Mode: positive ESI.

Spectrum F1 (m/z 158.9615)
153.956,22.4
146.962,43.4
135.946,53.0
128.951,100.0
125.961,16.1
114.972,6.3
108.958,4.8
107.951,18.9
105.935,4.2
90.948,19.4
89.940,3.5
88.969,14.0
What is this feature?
Reads as inorganic or metal-containing ion. Elutes at 0.5 min.

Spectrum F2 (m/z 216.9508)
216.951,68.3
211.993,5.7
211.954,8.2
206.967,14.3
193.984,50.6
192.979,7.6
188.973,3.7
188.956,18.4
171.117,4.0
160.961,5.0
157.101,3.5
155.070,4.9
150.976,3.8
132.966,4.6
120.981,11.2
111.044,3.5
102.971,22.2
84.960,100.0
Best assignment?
Reads as inorganic or metal-containing ion. A better scan would help confirm this. Elutes at 0.6 min.

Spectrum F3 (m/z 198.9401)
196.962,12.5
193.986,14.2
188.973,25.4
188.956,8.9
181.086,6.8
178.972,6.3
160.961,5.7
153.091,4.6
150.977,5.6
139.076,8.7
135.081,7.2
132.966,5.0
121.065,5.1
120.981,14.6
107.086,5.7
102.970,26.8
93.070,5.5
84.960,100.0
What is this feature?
Likely calcium adduct ion: CaCH3O9+. Elutes at 0.6 min.

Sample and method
Source given for the study: environmental samples
Mass spectrometer: Q Exactive
Study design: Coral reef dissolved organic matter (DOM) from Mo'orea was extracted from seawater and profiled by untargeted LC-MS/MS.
Setting: coral reef, Mo'orea
Material: seawater DOM (PPL extract)
Method: Q Exactive LC-MS/MS, PPL extract
Project: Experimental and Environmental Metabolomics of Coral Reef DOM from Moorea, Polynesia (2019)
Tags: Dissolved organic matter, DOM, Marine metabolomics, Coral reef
